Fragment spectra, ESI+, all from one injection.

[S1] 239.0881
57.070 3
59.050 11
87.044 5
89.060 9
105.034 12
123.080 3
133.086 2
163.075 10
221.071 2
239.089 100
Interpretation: Small ions: 133.086 C6H13O3+, 123.080 C8H11O+, 89.060 C4H9O2+, 87.044 C4H7O2+, 59.050 C3H7O+, 57.070 C4H9+. Often a marker: 133.086 (polyethylene glycol unit), 89.060 (polyethylene glycol unit); isomers are possible. RT = 562 s

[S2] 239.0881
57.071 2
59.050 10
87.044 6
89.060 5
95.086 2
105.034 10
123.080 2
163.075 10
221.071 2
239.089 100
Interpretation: Small ions: 123.080 C8H11O+, 95.086 C7H11+, 89.060 C4H9O2+, 87.044 C4H7O2+, 59.050 C3H7O+. Often a marker: 89.060 (polyethylene glycol unit); isomers are possible. RT = 561 s

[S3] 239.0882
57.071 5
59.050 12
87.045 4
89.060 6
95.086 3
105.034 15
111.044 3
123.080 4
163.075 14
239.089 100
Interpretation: Small ions: 123.080 C8H11O+, 111.044 C6H7O2+, 95.086 C7H11+, 89.060 C4H9O2+, 87.045 C4H7O2+, 59.050 C3H7O+. Often a marker: 89.060 (polyethylene glycol unit); isomers are possible. RT = 576 s

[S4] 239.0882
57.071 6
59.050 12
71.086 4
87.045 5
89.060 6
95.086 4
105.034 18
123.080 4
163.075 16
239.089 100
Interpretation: Tentatively Lactone G (AA-DEG), O=C1CCCCC(=O)OCCOCCO1 (C10H16O5, [M+Na]+). This ion alone may not settle the call. (p = 0.58). RT = 574 s.
Peaks: 57.071 = C4H9+ | 59.050 = C3H7O+ | 71.086 = C5H11+ | 87.045 = C4H7O2+ | 89.060 = C4H9O2+ | 95.086 = C7H11+ | 105.034 = C7H5O+ | 123.080 = C8H11O+ | 163.075 = C10H11O2+ | 239.089 = precursor

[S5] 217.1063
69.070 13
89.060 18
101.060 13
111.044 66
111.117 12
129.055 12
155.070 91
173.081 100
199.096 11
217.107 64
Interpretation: Tentatively Lactone G (AA-DEG), O=C1CCCCC(=O)OCCOCCO1 (C10H16O5, [M+H]+). (p = 0.61). RT = 572 s.
Peaks: 69.070 = C5H9+ | 89.060 = C4H9O2+ | 101.060 = C5H9O2+ | 111.044 = C6H7O2+ | 111.117 = C8H15+ | 129.055 = C6H9O3+ | 155.070 = C8H11O3+ | 173.081 = C8H13O4+ | 199.096 = C10H15O4+ | 217.107 = precursor
Ranked candidates for C10H16O5 [M+H]+: Lactone G (AA-DEG), O=C1CCCCC(=O)OCCOCCO1 (0.61) | something else (0.39)

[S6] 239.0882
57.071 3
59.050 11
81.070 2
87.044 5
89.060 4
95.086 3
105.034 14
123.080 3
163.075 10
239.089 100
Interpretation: Tentatively Lactone G (AA-DEG), O=C1CCCCC(=O)OCCOCCO1 (C10H16O5, [M+Na]+). This ion alone may not settle the call. (p = 0.58). RT = 560 s.
Peaks: 57.071 = C4H9+ | 59.050 = C3H7O+ | 81.070 = C6H9+ | 87.044 = C4H7O2+ | 89.060 = C4H9O2+ | 95.086 = C7H11+ | 105.034 = C7H5O+ | 123.080 = C8H11O+ | 163.075 = C10H11O2+ | 239.089 = precursor

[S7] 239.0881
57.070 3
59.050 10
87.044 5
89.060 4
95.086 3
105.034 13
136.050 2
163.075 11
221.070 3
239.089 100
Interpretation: Small ions: 136.050 C6H6N3O+, 95.086 C7H11+, 89.060 C4H9O2+, 87.044 C4H7O2+, 59.050 C3H7O+, 57.070 C4H9+. Often a marker: 89.060 (polyethylene glycol unit); isomers are possible. RT = 564 s

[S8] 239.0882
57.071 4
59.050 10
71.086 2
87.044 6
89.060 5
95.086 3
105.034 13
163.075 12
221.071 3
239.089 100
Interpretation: Small ions: 95.086 C7H11+, 89.060 C4H9O2+, 87.044 C4H7O2+, 71.086 C5H11+, 59.050 C3H7O+, 57.071 C4H9+. Often a marker: 89.060 (polyethylene glycol unit); isomers are possible. RT = 565 s

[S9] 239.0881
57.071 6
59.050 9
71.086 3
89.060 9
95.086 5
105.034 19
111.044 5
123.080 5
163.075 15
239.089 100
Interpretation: Tentatively Lactone G (AA-DEG), O=C1CCCCC(=O)OCCOCCO1 (C10H16O5, [M+Na]+). This ion alone may not settle the call. (p = 0.58). RT = 578 s.
Peaks: 57.071 = C4H9+ | 59.050 = C3H7O+ | 71.086 = C5H11+ | 89.060 = C4H9O2+ | 95.086 = C7H11+ | 105.034 = C7H5O+ | 111.044 = C6H7O2+ | 123.080 = C8H11O+ | 163.075 = C10H11O2+ | 239.089 = precursor

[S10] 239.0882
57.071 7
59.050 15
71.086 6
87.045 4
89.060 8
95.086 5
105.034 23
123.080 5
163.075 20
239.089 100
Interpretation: Small ions: 123.080 C8H11O+, 95.086 C7H11+, 89.060 C4H9O2+, 87.045 C4H7O2+, 71.086 C5H11+, 59.050 C3H7O+. Often a marker: 89.060 (polyethylene glycol unit); isomers are possible. RT = 581 s

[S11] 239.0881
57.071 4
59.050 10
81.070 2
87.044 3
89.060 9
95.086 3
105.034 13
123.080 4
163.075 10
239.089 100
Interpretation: Tentatively Lactone G (AA-DEG), O=C1CCCCC(=O)OCCOCCO1 (C10H16O5, [M+Na]+). This ion alone may not settle the call. (p = 0.58). RT = 567 s.
Peaks: 57.071 = C4H9+ | 59.050 = C3H7O+ | 81.070 = C6H9+ | 87.044 = C4H7O2+ | 89.060 = C4H9O2+ | 95.086 = C7H11+ | 105.034 = C7H5O+ | 123.080 = C8H11O+ | 163.075 = C10H11O2+ | 239.089 = precursor

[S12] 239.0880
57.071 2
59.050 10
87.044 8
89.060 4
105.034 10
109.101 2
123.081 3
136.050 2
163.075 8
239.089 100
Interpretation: Small ions: 136.050 C6H6N3O+, 123.081 C8H11O+, 109.101 C8H13+, 89.060 C4H9O2+, 87.044 C4H7O2+, 59.050 C3H7O+, 57.071 C4H9+. Often a marker: 89.060 (polyethylene glycol unit); isomers are possible. RT = 557 s

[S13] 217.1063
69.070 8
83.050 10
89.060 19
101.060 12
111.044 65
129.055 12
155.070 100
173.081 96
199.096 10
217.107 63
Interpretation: Tentatively Lactone G (AA-DEG), O=C1CCCCC(=O)OCCOCCO1 (C10H16O5, [M+H]+). (p = 0.62). RT = 563 s.
Peaks: 69.070 = C5H9+ | 83.050 = C5H7O+ | 89.060 = C4H9O2+ | 101.060 = C5H9O2+ | 111.044 = C6H7O2+ | 129.055 = C6H9O3+ | 155.070 = C8H11O3+ | 173.081 = C8H13O4+ | 199.096 = C10H15O4+ | 217.107 = precursor
Ranked candidates for C10H16O5 [M+H]+: Lactone G (AA-DEG), O=C1CCCCC(=O)OCCOCCO1 (0.62) | something else (0.38)

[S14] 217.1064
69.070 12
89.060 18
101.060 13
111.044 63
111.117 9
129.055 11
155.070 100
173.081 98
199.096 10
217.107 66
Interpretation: Tentatively Lactone G (AA-DEG), O=C1CCCCC(=O)OCCOCCO1 (C10H16O5, [M+H]+). (p = 0.62). RT = 565 s.
Peaks: 69.070 = C5H9+ | 89.060 = C4H9O2+ | 101.060 = C5H9O2+ | 111.044 = C6H7O2+ | 111.117 = C8H15+ | 129.055 = C6H9O3+ | 155.070 = C8H11O3+ | 173.081 = C8H13O4+ | 199.096 = C10H15O4+ | 217.107 = precursor
Ranked candidates for C10H16O5 [M+H]+: Lactone G (AA-DEG), O=C1CCCCC(=O)OCCOCCO1 (0.62) | something else (0.38)

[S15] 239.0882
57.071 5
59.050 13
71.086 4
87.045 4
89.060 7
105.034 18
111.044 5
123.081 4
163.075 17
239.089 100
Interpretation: Small ions: 123.081 C8H11O+, 111.044 C6H7O2+, 89.060 C4H9O2+, 87.045 C4H7O2+, 71.086 C5H11+, 59.050 C3H7O+. Often a marker: 89.060 (polyethylene glycol unit); isomers are possible. RT = 580 s

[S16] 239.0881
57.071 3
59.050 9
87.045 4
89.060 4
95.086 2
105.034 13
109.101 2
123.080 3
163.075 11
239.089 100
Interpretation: Small ions: 123.080 C8H11O+, 109.101 C8H13+, 95.086 C7H11+, 89.060 C4H9O2+, 87.045 C4H7O2+, 59.050 C3H7O+. Often a marker: 89.060 (polyethylene glycol unit); isomers are possible. RT = 570 s

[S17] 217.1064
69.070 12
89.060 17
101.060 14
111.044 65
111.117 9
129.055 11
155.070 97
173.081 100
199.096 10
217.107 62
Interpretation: Tentatively Lactone G (AA-DEG), O=C1CCCCC(=O)OCCOCCO1 (C10H16O5, [M+H]+). (p = 0.62). RT = 560 s.
Peaks: 69.070 = C5H9+ | 89.060 = C4H9O2+ | 101.060 = C5H9O2+ | 111.044 = C6H7O2+ | 111.117 = C8H15+ | 129.055 = C6H9O3+ | 155.070 = C8H11O3+ | 173.081 = C8H13O4+ | 199.096 = C10H15O4+ | 217.107 = precursor
Ranked candidates for C10H16O5 [M+H]+: Lactone G (AA-DEG), O=C1CCCCC(=O)OCCOCCO1 (0.62) | something else (0.38)

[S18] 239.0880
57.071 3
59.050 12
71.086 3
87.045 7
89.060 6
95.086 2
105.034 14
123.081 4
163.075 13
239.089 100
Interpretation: Small ions: 123.081 C8H11O+, 95.086 C7H11+, 89.060 C4H9O2+, 87.045 C4H7O2+, 71.086 C5H11+, 59.050 C3H7O+. Often a marker: 89.060 (polyethylene glycol unit); isomers are possible. RT = 556 s

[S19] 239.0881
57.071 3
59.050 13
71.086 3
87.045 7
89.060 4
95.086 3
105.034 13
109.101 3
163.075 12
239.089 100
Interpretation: Tentatively Lactone G (AA-DEG), O=C1CCCCC(=O)OCCOCCO1 (C10H16O5, [M+Na]+). This ion alone may not settle the call. (p = 0.58). RT = 563 s.
Peaks: 57.071 = C4H9+ | 59.050 = C3H7O+ | 71.086 = C5H11+ | 87.045 = C4H7O2+ | 89.060 = C4H9O2+ | 95.086 = C7H11+ | 105.034 = C7H5O+ | 109.101 = C8H13+ | 163.075 = C10H11O2+ | 239.089 = precursor

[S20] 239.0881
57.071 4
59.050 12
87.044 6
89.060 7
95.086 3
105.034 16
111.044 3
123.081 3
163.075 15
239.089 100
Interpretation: Small ions: 123.081 C8H11O+, 111.044 C6H7O2+, 95.086 C7H11+, 89.060 C4H9O2+, 87.044 C4H7O2+, 59.050 C3H7O+. Often a marker: 89.060 (polyethylene glycol unit); isomers are possible. RT = 572 s

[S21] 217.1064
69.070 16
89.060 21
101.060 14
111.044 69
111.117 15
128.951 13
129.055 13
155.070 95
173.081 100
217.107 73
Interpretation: Tentatively Lactone G (AA-DEG), O=C1CCCCC(=O)OCCOCCO1 (C10H16O5, [M+H]+). (p = 0.61). RT = 580 s.
Peaks: 69.070 = C5H9+ | 89.060 = C4H9O2+ | 101.060 = C5H9O2+ | 111.044 = C6H7O2+ | 111.117 = C8H15+ | 129.055 = C6H9O3+ | 155.070 = C8H11O3+ | 173.081 = C8H13O4+ | 217.107 = precursor
Ranked candidates for C10H16O5 [M+H]+: Lactone G (AA-DEG), O=C1CCCCC(=O)OCCOCCO1 (0.61) | something else (0.39)

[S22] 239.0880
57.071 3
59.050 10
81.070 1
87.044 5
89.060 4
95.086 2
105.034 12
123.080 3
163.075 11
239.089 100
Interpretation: Tentatively Lactone G (AA-DEG), O=C1CCCCC(=O)OCCOCCO1 (C10H16O5, [M+Na]+). This ion alone may not settle the call. (p = 0.58). RT = 559 s.
Peaks: 57.071 = C4H9+ | 59.050 = C3H7O+ | 81.070 = C6H9+ | 87.044 = C4H7O2+ | 89.060 = C4H9O2+ | 95.086 = C7H11+ | 105.034 = C7H5O+ | 123.080 = C8H11O+ | 163.075 = C10H11O2+ | 239.089 = precursor

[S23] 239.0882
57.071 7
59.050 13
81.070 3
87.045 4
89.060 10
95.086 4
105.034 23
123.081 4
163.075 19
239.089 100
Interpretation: Tentatively Lactone G (AA-DEG), O=C1CCCCC(=O)OCCOCCO1 (C10H16O5, [M+Na]+). This ion alone may not settle the call. (p = 0.58). RT = 577 s.
Peaks: 57.071 = C4H9+ | 59.050 = C3H7O+ | 81.070 = C6H9+ | 87.045 = C4H7O2+ | 89.060 = C4H9O2+ | 95.086 = C7H11+ | 105.034 = C7H5O+ | 123.081 = C8H11O+ | 163.075 = C10H11O2+ | 239.089 = precursor

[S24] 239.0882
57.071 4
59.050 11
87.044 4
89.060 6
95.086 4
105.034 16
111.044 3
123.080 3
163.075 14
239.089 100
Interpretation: Tentatively Lactone G (AA-DEG), O=C1CCCCC(=O)OCCOCCO1 (C10H16O5, [M+Na]+). This ion alone may not settle the call. (p = 0.58). RT = 574 s.
Peaks: 57.071 = C4H9+ | 59.050 = C3H7O+ | 87.044 = C4H7O2+ | 89.060 = C4H9O2+ | 95.086 = C7H11+ | 105.034 = C7H5O+ | 111.044 = C6H7O2+ | 123.080 = C8H11O+ | 163.075 = C10H11O2+ | 239.089 = precursor

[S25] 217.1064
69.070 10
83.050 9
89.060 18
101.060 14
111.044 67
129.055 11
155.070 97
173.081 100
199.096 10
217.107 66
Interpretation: Tentatively Lactone G (AA-DEG), O=C1CCCCC(=O)OCCOCCO1 (C10H16O5, [M+H]+). (p = 0.62). RT = 561 s.
Peaks: 69.070 = C5H9+ | 83.050 = C5H7O+ | 89.060 = C4H9O2+ | 101.060 = C5H9O2+ | 111.044 = C6H7O2+ | 129.055 = C6H9O3+ | 155.070 = C8H11O3+ | 173.081 = C8H13O4+ | 199.096 = C10H15O4+ | 217.107 = precursor
Ranked candidates for C10H16O5 [M+H]+: Lactone G (AA-DEG), O=C1CCCCC(=O)OCCOCCO1 (0.62) | something else (0.38)

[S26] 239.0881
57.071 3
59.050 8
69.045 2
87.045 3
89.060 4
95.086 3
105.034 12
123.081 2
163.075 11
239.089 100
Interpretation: Small ions: 123.081 C8H11O+, 95.086 C7H11+, 89.060 C4H9O2+, 87.045 C4H7O2+, 69.045 C3H5N2+, 59.050 C3H7O+, 57.071 C4H9+. Often a marker: 89.060 (polyethylene glycol unit); isomers are possible. RT = 572 s

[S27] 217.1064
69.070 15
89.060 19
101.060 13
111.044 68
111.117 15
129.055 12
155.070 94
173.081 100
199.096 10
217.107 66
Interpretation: Tentatively Lactone G (AA-DEG), O=C1CCCCC(=O)OCCOCCO1 (C10H16O5, [M+H]+). (p = 0.61). RT = 576 s.
Peaks: 69.070 = C5H9+ | 89.060 = C4H9O2+ | 101.060 = C5H9O2+ | 111.044 = C6H7O2+ | 111.117 = C8H15+ | 129.055 = C6H9O3+ | 155.070 = C8H11O3+ | 173.081 = C8H13O4+ | 199.096 = C10H15O4+ | 217.107 = precursor
Ranked candidates for C10H16O5 [M+H]+: Lactone G (AA-DEG), O=C1CCCCC(=O)OCCOCCO1 (0.61) | something else (0.39)

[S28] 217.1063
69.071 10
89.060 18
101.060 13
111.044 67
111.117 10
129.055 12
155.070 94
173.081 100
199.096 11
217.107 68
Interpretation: Tentatively Lactone G (AA-DEG), O=C1CCCCC(=O)OCCOCCO1 (C10H16O5, [M+H]+). (p = 0.62). RT = 567 s.
Peaks: 69.071 = C5H9+ | 89.060 = C4H9O2+ | 101.060 = C5H9O2+ | 111.044 = C6H7O2+ | 111.117 = C8H15+ | 129.055 = C6H9O3+ | 155.070 = C8H11O3+ | 173.081 = C8H13O4+ | 199.096 = C10H15O4+ | 217.107 = precursor
Ranked candidates for C10H16O5 [M+H]+: Lactone G (AA-DEG), O=C1CCCCC(=O)OCCOCCO1 (0.62) | something else (0.38)

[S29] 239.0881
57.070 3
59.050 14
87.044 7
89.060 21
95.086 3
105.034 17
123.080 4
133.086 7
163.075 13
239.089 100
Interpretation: Small ions: 123.080 C8H11O+, 95.086 C7H11+, 89.060 C4H9O2+, 87.044 C4H7O2+, 59.050 C3H7O+, 57.070 C4H9+. Often a marker: 89.060 (polyethylene glycol unit); isomers are possible. RT = 568 s

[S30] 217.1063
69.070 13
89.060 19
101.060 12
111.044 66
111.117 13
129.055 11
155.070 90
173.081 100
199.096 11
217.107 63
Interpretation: Tentatively Lactone G (AA-DEG), O=C1CCCCC(=O)OCCOCCO1 (C10H16O5, [M+H]+). (p = 0.61). RT = 574 s.
Peaks: 69.070 = C5H9+ | 89.060 = C4H9O2+ | 101.060 = C5H9O2+ | 111.044 = C6H7O2+ | 111.117 = C8H15+ | 129.055 = C6H9O3+ | 155.070 = C8H11O3+ | 173.081 = C8H13O4+ | 199.096 = C10H15O4+ | 217.107 = precursor
Ranked candidates for C10H16O5 [M+H]+: Lactone G (AA-DEG), O=C1CCCCC(=O)OCCOCCO1 (0.61) | something else (0.39)

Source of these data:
Source given for the study: environmental samples
Method: carboxylic derivatization
Title: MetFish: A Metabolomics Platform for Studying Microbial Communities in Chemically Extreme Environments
